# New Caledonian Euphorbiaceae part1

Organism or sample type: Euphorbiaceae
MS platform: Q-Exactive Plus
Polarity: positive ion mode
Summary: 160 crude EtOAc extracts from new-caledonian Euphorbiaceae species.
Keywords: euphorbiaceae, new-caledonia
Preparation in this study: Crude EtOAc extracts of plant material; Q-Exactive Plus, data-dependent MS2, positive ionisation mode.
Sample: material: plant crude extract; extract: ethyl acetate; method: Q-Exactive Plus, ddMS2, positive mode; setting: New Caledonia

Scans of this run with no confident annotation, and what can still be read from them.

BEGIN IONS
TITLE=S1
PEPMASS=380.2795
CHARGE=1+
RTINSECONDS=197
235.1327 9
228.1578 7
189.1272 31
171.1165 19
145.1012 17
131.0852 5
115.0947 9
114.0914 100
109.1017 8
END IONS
Fragments with one fitting formula: 171.1165 C13H15+, 145.1012 C11H13+, 109.1017 C8H13+.

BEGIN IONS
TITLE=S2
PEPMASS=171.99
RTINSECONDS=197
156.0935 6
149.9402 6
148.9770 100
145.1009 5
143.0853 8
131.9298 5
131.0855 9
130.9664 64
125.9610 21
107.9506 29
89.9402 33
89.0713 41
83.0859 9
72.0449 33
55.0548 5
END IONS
Likely inorganic or metal-containing ion. Estimated probability 0.80.

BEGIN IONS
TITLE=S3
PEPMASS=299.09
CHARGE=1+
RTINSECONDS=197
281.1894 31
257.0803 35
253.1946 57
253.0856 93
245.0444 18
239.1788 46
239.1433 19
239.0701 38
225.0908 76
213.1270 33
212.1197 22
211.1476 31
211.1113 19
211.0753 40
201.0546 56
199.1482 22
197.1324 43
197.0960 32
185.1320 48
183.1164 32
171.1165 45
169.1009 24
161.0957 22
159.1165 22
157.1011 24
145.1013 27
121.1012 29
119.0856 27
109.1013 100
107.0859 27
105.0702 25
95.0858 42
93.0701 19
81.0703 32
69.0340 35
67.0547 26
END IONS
Fragments with one fitting formula: 171.1165 C13H15+, 169.1009 C13H13+, 159.1165 C12H15+, 157.1011 C12H13+, 145.1013 C11H13+, 119.0856 C9H11+, 109.1013 C8H13+, 107.0859 C8H11+, 105.0702 C8H9+, 95.0858 C7H11+, 93.0701 C7H9+, 81.0703 C6H9+, 69.0340 C4H5O+, 67.0547 C5H7+.

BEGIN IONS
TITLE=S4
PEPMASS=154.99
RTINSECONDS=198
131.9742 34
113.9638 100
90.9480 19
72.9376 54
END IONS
Likely inorganic or metal-containing ion. Estimated probability 0.80.

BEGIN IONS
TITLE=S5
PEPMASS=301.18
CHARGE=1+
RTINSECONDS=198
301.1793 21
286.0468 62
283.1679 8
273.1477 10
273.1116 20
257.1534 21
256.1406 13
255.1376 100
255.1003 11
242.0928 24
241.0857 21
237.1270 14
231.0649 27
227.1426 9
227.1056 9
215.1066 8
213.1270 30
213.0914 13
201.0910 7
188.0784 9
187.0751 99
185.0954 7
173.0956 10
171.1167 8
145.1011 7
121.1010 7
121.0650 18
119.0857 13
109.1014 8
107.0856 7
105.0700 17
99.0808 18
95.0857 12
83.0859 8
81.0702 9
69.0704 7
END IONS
Fragments with one fitting formula: 171.1167 C13H15+, 145.1011 C11H13+, 121.0650 C8H9O+, 119.0857 C9H11+, 109.1014 C8H13+, 107.0856 C8H11+, 105.0700 C8H9+, 99.0808 C6H11O+, 95.0857 C7H11+, 83.0859 C6H11+, 81.0702 C6H9+, 69.0704 C5H9+.

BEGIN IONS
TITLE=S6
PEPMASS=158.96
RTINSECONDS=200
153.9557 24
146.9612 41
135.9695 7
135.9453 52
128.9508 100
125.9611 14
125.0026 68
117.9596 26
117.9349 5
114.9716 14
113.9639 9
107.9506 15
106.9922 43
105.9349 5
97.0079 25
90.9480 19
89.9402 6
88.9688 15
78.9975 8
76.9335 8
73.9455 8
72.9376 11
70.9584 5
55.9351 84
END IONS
Likely inorganic or metal-containing ion. Estimated probability 0.80.

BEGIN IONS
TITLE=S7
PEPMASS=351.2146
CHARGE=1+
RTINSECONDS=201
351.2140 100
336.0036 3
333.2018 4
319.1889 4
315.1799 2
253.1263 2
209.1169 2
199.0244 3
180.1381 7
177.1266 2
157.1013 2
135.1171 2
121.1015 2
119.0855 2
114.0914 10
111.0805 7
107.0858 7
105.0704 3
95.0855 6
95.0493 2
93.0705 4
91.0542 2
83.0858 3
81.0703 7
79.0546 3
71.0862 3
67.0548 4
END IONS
Fragments with one fitting formula: 157.1013 C12H13+, 135.1171 C10H15+, 119.0855 C9H11+, 107.0858 C8H11+, 105.0704 C8H9+, 95.0855 C7H11+, 95.0493 C6H7O+, 93.0705 C7H9+, 91.0542 C7H7+, 83.0858 C6H11+, 81.0703 C6H9+, 79.0546 C6H7+, 71.0862 C5H11+, 67.0548 C5H7+.

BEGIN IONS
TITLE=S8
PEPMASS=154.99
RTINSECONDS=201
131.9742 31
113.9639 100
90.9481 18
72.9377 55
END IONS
Likely inorganic or metal-containing ion. Estimated probability 0.80.

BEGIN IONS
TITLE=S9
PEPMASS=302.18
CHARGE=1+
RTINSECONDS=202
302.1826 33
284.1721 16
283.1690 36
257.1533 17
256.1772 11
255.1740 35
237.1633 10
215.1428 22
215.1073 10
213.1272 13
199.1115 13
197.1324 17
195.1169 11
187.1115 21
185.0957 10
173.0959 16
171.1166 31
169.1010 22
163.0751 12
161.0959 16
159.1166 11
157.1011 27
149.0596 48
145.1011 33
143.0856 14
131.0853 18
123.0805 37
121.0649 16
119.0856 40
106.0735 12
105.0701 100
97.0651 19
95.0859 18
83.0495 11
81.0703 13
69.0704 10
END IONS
Fragments with one fitting formula: 97.0651 C6H9O+, 95.0859 C7H11+, 83.0495 C5H7O+, 81.0703 C6H9+, 69.0704 C5H9+.

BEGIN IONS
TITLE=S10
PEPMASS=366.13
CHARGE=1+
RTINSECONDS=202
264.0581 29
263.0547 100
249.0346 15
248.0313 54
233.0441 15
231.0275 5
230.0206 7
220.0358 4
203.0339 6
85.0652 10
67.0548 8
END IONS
Fragments with one fitting formula: 85.0652 C5H9O+, 67.0548 C5H7+.

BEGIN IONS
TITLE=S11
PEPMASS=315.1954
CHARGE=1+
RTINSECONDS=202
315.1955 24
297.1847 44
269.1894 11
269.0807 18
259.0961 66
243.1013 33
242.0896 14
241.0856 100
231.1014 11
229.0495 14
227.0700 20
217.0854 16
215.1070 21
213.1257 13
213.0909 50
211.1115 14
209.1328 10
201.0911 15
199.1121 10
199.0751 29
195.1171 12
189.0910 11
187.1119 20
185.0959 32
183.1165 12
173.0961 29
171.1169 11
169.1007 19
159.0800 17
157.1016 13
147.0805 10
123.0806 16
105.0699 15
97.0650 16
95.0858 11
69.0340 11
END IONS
Fragments with one fitting formula: 171.1169 C13H15+, 157.1016 C12H13+, 105.0699 C8H9+, 97.0650 C6H9O+, 95.0858 C7H11+, 69.0340 C4H5O+.

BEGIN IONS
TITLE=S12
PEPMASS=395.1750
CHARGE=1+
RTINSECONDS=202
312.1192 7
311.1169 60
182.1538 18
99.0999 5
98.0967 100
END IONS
Fragments with one fitting formula: 98.0967 C6H12N+.

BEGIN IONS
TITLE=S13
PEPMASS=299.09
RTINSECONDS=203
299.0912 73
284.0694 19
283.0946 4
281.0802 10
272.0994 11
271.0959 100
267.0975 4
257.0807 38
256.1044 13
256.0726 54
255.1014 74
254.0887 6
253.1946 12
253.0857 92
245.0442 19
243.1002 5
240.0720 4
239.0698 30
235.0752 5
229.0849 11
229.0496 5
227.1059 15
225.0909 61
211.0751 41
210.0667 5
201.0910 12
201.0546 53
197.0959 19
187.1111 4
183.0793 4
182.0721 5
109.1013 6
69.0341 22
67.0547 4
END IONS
Fragments with one fitting formula: 109.1013 C8H13+, 69.0341 C4H5O+.

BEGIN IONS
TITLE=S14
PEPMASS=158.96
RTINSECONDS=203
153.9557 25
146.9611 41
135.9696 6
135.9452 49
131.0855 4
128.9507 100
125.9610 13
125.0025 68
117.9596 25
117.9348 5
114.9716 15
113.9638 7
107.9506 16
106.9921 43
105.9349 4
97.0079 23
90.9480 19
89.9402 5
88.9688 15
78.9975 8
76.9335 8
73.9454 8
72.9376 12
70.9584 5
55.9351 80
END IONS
Likely inorganic or metal-containing ion. Estimated probability 0.80.

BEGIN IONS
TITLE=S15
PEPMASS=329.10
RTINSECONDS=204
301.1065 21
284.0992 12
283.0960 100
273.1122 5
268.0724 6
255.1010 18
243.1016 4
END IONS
No confident match or formula.

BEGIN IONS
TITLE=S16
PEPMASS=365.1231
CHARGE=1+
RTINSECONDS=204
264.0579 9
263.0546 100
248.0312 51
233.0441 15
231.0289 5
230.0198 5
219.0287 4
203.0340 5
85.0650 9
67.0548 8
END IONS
Fragments with one fitting formula: 85.0650 C5H9O+, 67.0548 C5H7+.
